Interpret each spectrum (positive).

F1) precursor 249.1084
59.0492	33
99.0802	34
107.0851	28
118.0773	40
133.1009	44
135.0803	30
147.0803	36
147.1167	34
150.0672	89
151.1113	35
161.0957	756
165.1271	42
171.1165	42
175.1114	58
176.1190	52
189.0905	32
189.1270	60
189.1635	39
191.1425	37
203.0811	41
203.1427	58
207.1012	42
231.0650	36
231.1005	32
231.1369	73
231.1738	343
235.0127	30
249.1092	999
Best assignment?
Best ion formula, uncertain: C12H18NaO4+. Estimated probability 0.59. Eluted at 14.1 min.
Annotated peaks: 249.1092: precursor | 207.1012: C12H15O3+ loss of H3NaO | 189.0905: C12H13O2+ loss of H5NaO2 | 175.1114: C12H15O+ loss of H3NaO3 | 165.1271: C11H17O+ loss of CHNaO3 | 161.0957: C11H13O+ loss of CH5NaO3 | 151.1113: C10H15O+ loss of C2H3NaO3 | 150.0672: C9H10O2+• | 147.1167: C11H15+ loss of CH3NaO4 | 147.0803: C10H11O+ loss of C2H7NaO3 | 133.1009: C10H13+ loss of C2H5NaO4 | 99.0802: C6H11O+ loss of C6H7NaO3 | 59.0492: C3H7O+ loss of C9H11NaO3

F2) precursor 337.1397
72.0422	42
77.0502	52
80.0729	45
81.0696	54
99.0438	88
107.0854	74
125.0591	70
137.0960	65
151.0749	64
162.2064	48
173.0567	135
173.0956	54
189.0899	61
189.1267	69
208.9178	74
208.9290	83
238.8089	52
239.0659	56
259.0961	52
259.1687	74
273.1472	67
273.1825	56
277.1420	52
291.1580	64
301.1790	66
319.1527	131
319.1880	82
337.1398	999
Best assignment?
Ion formula C19H22NaO4+; adduct and structure open. This ion alone may not settle the call. Eluted at 14.9 min.

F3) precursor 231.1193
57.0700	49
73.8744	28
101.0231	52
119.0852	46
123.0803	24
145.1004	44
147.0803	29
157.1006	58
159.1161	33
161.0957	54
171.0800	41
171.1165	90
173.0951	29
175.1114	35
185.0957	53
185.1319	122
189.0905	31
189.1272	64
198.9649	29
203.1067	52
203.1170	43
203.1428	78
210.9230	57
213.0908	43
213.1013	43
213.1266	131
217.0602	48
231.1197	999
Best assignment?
Low-mass fragments fit 171.1165 C13H15+, 159.1161 C12H15+, 157.1006 C12H13+, 145.1004 C11H13+, 119.0852 C9H11+, 57.0700 C4H9+. Eluted at 14.3 min.

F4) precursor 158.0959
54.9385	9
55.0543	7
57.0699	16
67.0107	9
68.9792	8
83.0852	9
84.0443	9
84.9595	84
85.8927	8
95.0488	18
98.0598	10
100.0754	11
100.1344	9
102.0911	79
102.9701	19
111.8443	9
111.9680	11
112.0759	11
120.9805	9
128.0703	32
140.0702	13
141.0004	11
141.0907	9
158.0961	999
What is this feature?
Low-mass fragments fit 57.0699 C4H9+, 55.0543 C4H7+. Eluted at 14.1 min.

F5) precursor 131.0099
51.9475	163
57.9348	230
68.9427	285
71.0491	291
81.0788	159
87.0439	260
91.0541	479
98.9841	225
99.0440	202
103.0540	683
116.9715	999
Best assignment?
Losses from the precursor: CH4O to 98.9841. Eluted at 14.3 min.

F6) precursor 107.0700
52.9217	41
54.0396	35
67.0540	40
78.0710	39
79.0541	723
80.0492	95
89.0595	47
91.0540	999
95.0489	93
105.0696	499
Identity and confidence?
Best ion formula, uncertain: C4H11O3+. This spectrum alone may not be enough to confirm it. Eluted at 14.2 min.

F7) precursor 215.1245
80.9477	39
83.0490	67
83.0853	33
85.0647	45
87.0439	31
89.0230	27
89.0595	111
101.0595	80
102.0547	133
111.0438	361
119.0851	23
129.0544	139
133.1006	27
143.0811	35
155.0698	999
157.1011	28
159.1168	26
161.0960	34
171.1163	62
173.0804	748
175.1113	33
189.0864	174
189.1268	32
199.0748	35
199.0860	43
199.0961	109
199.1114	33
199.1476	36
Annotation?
Low-mass fragments fit 155.0698 C8H11O3+, 89.0595 C4H9O2+. Eluted at 14.4 min.

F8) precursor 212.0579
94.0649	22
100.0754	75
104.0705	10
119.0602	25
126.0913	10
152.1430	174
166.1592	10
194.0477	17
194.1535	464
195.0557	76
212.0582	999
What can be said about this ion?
Low-mass fragments fit 119.0602 C7H7N2+, 100.0754 C5H10NO+. Eluted at 14.7 min.

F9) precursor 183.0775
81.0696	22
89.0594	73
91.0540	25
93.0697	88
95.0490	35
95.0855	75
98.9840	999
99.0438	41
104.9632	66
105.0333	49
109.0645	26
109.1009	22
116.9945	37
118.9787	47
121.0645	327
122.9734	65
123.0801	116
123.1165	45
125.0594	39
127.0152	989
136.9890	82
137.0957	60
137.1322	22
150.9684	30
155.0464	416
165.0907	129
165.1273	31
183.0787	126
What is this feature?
Tentatively Triethyl phosphate, CCOP(=O)(OCC)OCC or a related isomer (C6H15O4P, [M+H]+). Estimated probability 0.53. Eluted at 14.2 min.
Structure candidates for C6H15O4P [M+H]+, most likely first: 0.32 Triethyl phosphate, CCOP(=O)(OCC)OCC | 0.68 not listed
Annotated peaks: 183.0787: precursor | 155.0464: C4H12O4P+ loss of C2H4 | 127.0152: C2H8O4P+ loss of C4H8 | 98.9840: H4O4P+ loss of C6H12

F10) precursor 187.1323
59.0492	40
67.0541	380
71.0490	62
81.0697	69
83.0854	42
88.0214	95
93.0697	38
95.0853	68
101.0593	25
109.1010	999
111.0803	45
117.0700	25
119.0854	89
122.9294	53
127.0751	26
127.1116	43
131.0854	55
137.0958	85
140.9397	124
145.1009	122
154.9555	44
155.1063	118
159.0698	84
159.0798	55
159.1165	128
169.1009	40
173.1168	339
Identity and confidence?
C10H19O3+; most likely C10H18O3 as [M+H]+. No structure assigned. Estimated probability 0.88. Eluted at 14.9 min.
Annotated peaks: 173.1168: C9H17O3+ loss of CH2 | 155.1063: C9H15O2+ loss of CH4O | 137.0958: C9H13O+ loss of CH6O2 | 127.1116: C8H15O+ loss of C2H4O2 | 119.0854: C9H11+ loss of CH8O3 | 111.0803: C7H11O+ loss of C3H8O2 | 109.1010: C8H13+ loss of C2H6O3 | 95.0853: C7H11+ loss of C3H8O3 | 83.0854: C6H11+ loss of C4H8O3 | 81.0697: C6H9+ loss of C4H10O3 | 71.0490: C4H7O+ loss of C6H12O2 | 67.0541: C5H7+ loss of C5H12O3 | 59.0492: C3H7O+ loss of C7H12O2

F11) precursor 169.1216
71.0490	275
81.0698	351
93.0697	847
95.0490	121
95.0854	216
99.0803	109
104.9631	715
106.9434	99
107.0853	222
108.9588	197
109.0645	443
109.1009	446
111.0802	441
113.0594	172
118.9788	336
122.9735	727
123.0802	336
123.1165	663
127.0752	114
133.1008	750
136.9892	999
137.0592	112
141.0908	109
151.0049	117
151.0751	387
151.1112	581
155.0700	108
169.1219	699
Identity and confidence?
C10H17O2+; most likely C10H16O2 as [M+H]+. No structure assigned. Estimated probability 0.84. Eluted at 14.4 min.
Annotated peaks: 169.1219: precursor | 151.1112: C10H15O+ loss of H2O | 141.0908: C8H13O2+ loss of C2H4 | 133.1008: C10H13+ loss of 2 H2O | 127.0752: C7H11O2+ loss of C3H6 | 123.1165: C9H15+ loss of CH2O2 | 123.0802: C8H11O+ loss of C2H6O | 113.0594: C6H9O2+ loss of C4H8 | 111.0802: C7H11O+ loss of C3H6O | 109.1009: C8H13+ loss of C2H4O2 | 109.0645: C7H9O+ loss of C3H8O | 107.0853: C8H11+ loss of C2H6O2 | 99.0803: C6H11O+ loss of C4H6O | 95.0854: C7H11+ loss of C3H6O2 | 95.0490: C6H7O+ loss of C4H10O | 93.0697: C7H9+ loss of C3H8O2 | 81.0698: C6H9+ loss of C4H8O2 | 71.0490: C4H7O+ loss of C6H10O

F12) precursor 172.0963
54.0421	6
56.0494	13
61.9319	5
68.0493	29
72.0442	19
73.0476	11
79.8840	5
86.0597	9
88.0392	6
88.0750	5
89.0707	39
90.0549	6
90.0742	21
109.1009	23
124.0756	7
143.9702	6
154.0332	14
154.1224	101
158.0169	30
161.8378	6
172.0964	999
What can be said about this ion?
Best ion formula, uncertain: C8H14NO3+. Possibly formed in the source. Eluted at 14.8 min.

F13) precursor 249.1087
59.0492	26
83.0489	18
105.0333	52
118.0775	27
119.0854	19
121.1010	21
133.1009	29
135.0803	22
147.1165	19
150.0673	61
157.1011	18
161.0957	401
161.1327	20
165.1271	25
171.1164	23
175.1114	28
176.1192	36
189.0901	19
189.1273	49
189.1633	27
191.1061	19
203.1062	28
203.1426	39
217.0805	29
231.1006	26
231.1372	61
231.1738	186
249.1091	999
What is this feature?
Best ion formula, uncertain: C12H18NaO4+. Estimated probability 0.59. Eluted at 14.8 min.
Annotated peaks: 249.1091: precursor | 191.1061: C12H15O2+ loss of H3NaO2 | 189.0901: C12H13O2+ loss of H5NaO2 | 175.1114: C12H15O+ loss of H3NaO3 | 165.1271: C11H17O+ loss of CHNaO3 | 161.0957: C11H13O+ loss of CH5NaO3 | 157.1011: C12H13+ loss of H5NaO4 | 150.0673: C9H10O2+• | 147.1165: C11H15+ loss of CH3NaO4 | 135.0803: C9H11O+ loss of C3H7NaO3 | 133.1009: C10H13+ loss of C2H5NaO4 | 121.1010: C9H13+ loss of C3H5NaO4 | 119.0854: C9H11+ loss of C3H7NaO4 | 105.0333: C7H5O+ loss of C5H13NaO3 | 83.0489: C5H7O+ loss of C7H11NaO3 | 59.0492: C3H7O+ loss of C9H11NaO3

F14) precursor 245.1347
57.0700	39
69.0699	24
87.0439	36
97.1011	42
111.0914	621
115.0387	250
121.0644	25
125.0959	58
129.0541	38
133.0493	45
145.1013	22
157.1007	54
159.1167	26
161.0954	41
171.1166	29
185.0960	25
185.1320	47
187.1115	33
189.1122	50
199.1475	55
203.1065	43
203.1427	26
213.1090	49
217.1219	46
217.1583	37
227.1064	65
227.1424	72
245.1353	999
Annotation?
Low-mass fragments fit 157.1007 C12H13+, 57.0700 C4H9+. Eluted at 14.3 min.

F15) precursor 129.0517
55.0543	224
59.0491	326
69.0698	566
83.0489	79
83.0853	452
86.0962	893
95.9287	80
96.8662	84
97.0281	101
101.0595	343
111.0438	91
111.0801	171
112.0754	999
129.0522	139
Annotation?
Low-mass fragments fit 59.0491 C3H7O+. Eluted at 14.3 min.

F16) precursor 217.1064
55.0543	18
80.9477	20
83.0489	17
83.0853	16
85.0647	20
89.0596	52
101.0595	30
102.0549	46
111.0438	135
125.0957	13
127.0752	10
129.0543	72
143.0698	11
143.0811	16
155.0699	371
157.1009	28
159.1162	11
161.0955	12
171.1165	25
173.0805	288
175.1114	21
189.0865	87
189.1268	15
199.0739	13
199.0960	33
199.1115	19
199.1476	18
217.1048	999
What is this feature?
Low-mass fragments fit 155.0699 C8H11O3+, 129.0543 C6H9O3+, 111.0438 C6H7O2+, 101.0595 C5H9O2+, 89.0596 C4H9O2+, 85.0647 C5H9O+. Eluted at 14.8 min.

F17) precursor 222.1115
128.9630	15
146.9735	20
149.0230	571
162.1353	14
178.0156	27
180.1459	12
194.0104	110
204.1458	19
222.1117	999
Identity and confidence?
Probably not a sample metabolite as such: calcium adduct ion, CaC6H20N3O3+. Estimated probability 0.56. Eluted at 14.4 min.

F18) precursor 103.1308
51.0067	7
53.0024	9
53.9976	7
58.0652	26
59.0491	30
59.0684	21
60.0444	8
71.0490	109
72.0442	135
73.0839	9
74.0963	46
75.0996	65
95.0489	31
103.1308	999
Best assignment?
Ion formula C6H16N+; adduct and structure open. The selected precursor is its M+1 isotope peak. Eluted at 14.3 min.

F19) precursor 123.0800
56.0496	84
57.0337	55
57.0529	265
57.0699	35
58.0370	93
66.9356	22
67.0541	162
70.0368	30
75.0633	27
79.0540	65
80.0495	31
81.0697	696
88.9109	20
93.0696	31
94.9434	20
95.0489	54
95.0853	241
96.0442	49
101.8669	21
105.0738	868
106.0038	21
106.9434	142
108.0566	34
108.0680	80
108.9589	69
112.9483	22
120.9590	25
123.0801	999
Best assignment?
Losses from the precursor: CO to 95.0853, C2H2O to 81.0697. Low-mass fragments fit 95.0853 C7H11+, 95.0489 C6H7O+, 81.0697 C6H9+, 79.0540 C6H7+, 67.0541 C5H7+, 57.0337 C3H5O+, 56.0496 C3H6N+. Eluted at 14.6 min.

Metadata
Mass spectrometer: Q Exactive HF
Method: LC-HRMS Q Exactive HF, positive mode
Setting: river, Luxembourg monitoring
Extract: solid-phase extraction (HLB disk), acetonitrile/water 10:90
Material: river surface water
Title: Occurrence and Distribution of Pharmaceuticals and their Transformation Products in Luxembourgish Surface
